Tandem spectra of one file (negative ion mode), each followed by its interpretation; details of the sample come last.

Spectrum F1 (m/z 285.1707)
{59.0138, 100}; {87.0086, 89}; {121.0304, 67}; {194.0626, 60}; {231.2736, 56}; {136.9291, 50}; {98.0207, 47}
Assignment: Best ion formula, uncertain: C15H25O5-. A better scan would help confirm this. The spectrum may be mixed. Elutes at 3.7 min. CE 30.
Peaks: 59.0138 C2H3O2-; 87.0086 C3H3O3- (loss of C12H22O2); 121.0304 C7H5O2- (loss of C8H20O3)

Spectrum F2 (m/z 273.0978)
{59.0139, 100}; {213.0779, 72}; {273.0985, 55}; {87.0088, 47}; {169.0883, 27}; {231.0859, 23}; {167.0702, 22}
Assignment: The ion is C12H17O7-. A better scan would help confirm this. The spectrum may be mixed. Elutes at 3.7 min. CE 30.
Peaks: 59.0139 C2H3O2-; 87.0088 C3H3O3- (loss of C9H14O4); 273.0985 C12H17O7- precursor

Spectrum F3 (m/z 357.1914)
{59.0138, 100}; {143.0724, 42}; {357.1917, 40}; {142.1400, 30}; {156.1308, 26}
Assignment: Best ion formula, uncertain: C18H29O7-. The spectrum may be mixed. Elutes at 3.7 min. CE 30.
Peaks: 59.0138 C2H3O2-; 357.1917 C18H29O7- precursor

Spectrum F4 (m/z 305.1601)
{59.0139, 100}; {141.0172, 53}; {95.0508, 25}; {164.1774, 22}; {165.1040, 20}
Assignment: Best ion formula, uncertain: C14H25O7-. The spectrum may be mixed. Elutes at 3.7 min. CE 30.
Peaks: 59.0139 C2H3O2-; 95.0508 C6H7O-

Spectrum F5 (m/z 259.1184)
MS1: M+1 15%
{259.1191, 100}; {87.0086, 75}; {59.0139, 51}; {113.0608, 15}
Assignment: C12H19O6-; most likely C12H20O6 as [M-H]-. No structure assigned. Elutes at 3.7 min. CE 30.
Peaks: 59.0139 C2H3O2-; 87.0086 C3H3O3- (loss of C9H16O3); 113.0608 C6H9O2- (loss of C6H10O4); 259.1191 C12H19O6- precursor

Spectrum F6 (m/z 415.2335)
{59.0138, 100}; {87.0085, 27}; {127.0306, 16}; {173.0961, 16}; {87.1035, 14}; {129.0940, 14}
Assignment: The ion is C21H35O8-. A better scan would help confirm this. The spectrum may be mixed. Elutes at 3.7 min. CE 30.
Peaks: 59.0138 C2H3O2-; 87.0085 C3H3O3-

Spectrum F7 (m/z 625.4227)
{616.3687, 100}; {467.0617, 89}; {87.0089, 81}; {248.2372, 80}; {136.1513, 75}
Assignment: Best ion formula, uncertain: C40H58NaO4-. Another ion of the same compound would help confirm this. Much of the strong signal is not assigned to this ion. Elutes at 3.7 min. CE 30.

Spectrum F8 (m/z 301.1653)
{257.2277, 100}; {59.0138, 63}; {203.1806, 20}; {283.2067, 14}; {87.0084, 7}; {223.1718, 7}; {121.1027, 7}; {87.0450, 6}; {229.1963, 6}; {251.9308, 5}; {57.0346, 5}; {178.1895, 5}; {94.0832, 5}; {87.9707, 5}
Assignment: The ion is C15H25O6-. A better scan would help confirm this. The spectrum may be mixed. Elutes at 3.7 min. CE 30.

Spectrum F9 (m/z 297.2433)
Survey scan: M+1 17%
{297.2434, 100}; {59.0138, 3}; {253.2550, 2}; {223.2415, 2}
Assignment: The ion is C18H33O3-. Elutes at 3.7 min. CE 30.

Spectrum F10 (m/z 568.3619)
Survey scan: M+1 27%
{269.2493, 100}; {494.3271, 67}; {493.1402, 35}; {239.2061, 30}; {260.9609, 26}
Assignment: Best ion formula, uncertain: C27H55NO9P-. A better scan would help confirm this. Elutes at 3.7 min. CE 30.

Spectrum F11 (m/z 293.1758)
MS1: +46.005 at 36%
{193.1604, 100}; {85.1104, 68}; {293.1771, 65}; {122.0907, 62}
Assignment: The ion is C17H25O4-. A better scan would help confirm this. Elutes at 3.7 min. CE 30.

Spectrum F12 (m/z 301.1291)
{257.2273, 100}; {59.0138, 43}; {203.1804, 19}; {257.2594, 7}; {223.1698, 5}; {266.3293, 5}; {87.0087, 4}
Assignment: Best ion formula, uncertain: C14H21O7-. A better scan would help confirm this. The spectrum may be mixed. Elutes at 3.7 min. CE 30.

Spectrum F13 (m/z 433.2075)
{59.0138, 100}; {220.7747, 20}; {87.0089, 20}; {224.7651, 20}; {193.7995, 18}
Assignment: Best ion formula, uncertain: C20H33O10-. The spectrum may be mixed. Elutes at 3.7 min. CE 30.
Peaks: 59.0138 C2H3O2-; 87.0089 C3H3O3-

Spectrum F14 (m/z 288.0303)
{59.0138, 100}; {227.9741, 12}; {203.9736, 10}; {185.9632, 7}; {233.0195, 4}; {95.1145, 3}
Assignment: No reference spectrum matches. Formula candidates: C11H12Cl2N3O2- 0.11. The spectrum may be mixed. Elutes at 3.7 min. CE 30.

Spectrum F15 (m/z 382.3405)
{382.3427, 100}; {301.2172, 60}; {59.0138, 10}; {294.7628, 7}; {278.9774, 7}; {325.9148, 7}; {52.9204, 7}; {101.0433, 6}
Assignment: Best ion formula, uncertain: C24H45O3-. What was isolated is the M+1 isotope of that ion. The spectrum may be mixed. Elutes at 3.7 min. CE 30.

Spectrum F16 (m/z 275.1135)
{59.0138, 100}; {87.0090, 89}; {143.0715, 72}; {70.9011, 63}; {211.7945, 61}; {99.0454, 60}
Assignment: Best ion formula, uncertain: C12H19O7-. The spectrum may be mixed. Elutes at 3.7 min. CE 30.
Peaks: 59.0138 C2H3O2-; 87.0090 C3H3O3- (loss of C9H16O4); 99.0454 C5H7O2- (loss of C7H12O5); 143.0715 C7H11O3- (loss of C5H8O4)

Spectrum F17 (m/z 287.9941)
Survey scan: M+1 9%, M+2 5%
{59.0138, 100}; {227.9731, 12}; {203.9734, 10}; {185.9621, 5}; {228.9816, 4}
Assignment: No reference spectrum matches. Formula candidates: C8H8N3O5P2- 0.70. The first would be C8H9N3O5P2 as [M-H]-. Assuming C8H8N3O5P2-: main product ions: 227.9731 C6H4N3O3P2-, 203.9734 C4H4N3O3P2-, 59.0138 C2H3O2-. Neutral losses: C2H4O2 to 227.9731. Elutes at 3.7 min. CE 30.

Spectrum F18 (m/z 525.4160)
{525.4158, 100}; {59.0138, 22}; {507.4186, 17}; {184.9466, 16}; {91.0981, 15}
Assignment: Best ion formula, uncertain: C31H57O6-. A better scan would help confirm this. Elutes at 3.7 min. CE 30.

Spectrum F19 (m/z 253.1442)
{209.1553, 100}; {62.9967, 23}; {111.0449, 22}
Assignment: C14H21O4-; most likely C14H22O4 as [M-H]-. No structure assigned. The spectrum may be mixed. Elutes at 3.7 min. CE 30.
Peaks: 111.0449 C6H7O2- (loss of C8H14O2); 209.1553 C13H21O2- (loss of CO2)
Candidates for C14H22O4 [M-H]-, with the chance of each: C=C1C(=O)OC(CCCCCCCC)C1C(=O)O 26%; 4-methyl-2-octyl-5-oxo-2H-furan-3-carboxylic acid, CCCCCCCCC1OC(=O)C(C)=C1C(=O)O 5%; other 69%

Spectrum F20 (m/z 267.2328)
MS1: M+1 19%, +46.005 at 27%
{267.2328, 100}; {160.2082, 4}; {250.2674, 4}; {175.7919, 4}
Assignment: The ion is C17H31O2-. A better scan would help confirm this. Elutes at 3.7 min. CE 30.

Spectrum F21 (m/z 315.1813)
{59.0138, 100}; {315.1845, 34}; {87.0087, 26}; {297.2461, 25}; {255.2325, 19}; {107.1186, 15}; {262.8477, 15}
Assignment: Best ion formula, uncertain: C16H27O6-. A better scan would help confirm this. The spectrum may be mixed. Elutes at 3.7 min. CE 30.
Peaks: 59.0138 C2H3O2-; 87.0087 C3H3O3-; 315.1845 C16H27O6- precursor

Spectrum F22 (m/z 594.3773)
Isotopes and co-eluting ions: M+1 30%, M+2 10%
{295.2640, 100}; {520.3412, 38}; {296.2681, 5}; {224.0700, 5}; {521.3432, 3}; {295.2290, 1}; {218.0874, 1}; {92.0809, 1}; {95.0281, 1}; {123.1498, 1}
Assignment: Tentatively the lipid LPC 19:1 (C27H54NO7P, [M+CH3COO]-). Elutes at 3.7 min. CE 30.
Peaks: 224.0700 C7H15NO5P-; 295.2640 C19H35O2-; 520.3412 C26H51NO7P- (loss of C3H6O2)

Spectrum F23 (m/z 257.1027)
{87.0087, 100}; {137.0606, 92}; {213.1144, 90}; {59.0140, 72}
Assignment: C12H17O6-; most likely C12H18O6 as [M-H]-. No structure assigned. The spectrum may be mixed. Elutes at 3.7 min. CE 30.
Peaks: 59.0140 C2H3O2- (loss of C10H14O4); 87.0087 C3H3O3- (loss of C9H14O3); 137.0606 C8H9O2- (loss of C4H8O4)
Candidates for C12H18O6 [M-H]-, with the chance of each: CCOC(=O)C1(C(=O)O)CCC2(CC1)OCCO2 9%; 2-cyclohexyl-2-methyl-1,3-dioxolane-4,5-dicarboxylic acid, CC1(C2CCCCC2)OC(C(=O)O)C(C(=O)O)O1 6%; Hexylitaconic acid E, C=C(C(=O)O)C(CCCCCOC(C)=O)C(=O)O 4%; other 81%

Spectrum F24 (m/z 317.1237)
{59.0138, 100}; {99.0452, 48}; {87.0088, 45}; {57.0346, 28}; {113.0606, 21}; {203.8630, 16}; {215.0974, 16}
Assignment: Best ion formula, uncertain: C14H21O8-. The spectrum may be mixed. Elutes at 3.7 min. CE 30.
Peaks: 57.0346 C3H5O-; 59.0138 C2H3O2-; 87.0088 C3H3O3-; 99.0452 C5H7O2-; 113.0606 C6H9O2-

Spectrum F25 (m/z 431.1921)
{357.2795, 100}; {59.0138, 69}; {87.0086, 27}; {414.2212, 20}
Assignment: Best ion formula, uncertain: C20H31O10-. A better scan would help confirm this. Much of the strong signal is not assigned to this ion. The spectrum may be mixed. Elutes at 3.7 min. CE 30.

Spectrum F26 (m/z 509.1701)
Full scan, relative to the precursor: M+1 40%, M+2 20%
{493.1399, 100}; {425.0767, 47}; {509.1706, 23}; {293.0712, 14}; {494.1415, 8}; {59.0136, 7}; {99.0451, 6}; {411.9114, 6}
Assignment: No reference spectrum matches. Formula candidates: C21H35O10P2- 0.57; C22H29N4O8S- 0.15. The first would be C21H36O10P2 as [M-H]-. Assuming C21H35O10P2-: fragment formulas: 493.1399 C20H31O10P2-, 425.0767 C15H23O10P2-, 293.0712 C11H19O5P2-, 99.0451 C5H7O2-, 59.0136 C2H3O2-. Elutes at 3.7 min. CE 30.

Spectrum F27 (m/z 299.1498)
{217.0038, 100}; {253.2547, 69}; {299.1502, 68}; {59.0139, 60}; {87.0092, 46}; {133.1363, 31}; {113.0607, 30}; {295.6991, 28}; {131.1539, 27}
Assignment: The ion is C15H23O6-. Another ion of the same compound would help confirm this. The spectrum may be mixed. Elutes at 3.7 min. CE 30.

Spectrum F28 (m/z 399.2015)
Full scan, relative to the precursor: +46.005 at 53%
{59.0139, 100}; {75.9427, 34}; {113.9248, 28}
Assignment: Best ion formula, uncertain: C20H31O8-. Elutes at 3.7 min. CE 30.
Peaks: 59.0139 C2H3O2-

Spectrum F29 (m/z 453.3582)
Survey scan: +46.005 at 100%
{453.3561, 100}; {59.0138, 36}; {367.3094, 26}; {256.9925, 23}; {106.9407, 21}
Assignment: Best ion formula, uncertain: C27H49O5-. A better scan would help confirm this. Elutes at 3.7 min. CE 30.

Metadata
Species: Caenorhabditis elegans
Mass spectrometer: Thermo Orbitrap ID-X Tribrid
Preparation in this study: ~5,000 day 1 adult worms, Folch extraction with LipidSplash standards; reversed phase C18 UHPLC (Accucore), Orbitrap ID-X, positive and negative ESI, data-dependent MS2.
Medium: NGM plates with OP50, 51 mM NaCl
Genotype: wild type
Material: whole worms (day 1 adults)
Method: negative mode lipidomics, C18
Time: day 1 adult
Project: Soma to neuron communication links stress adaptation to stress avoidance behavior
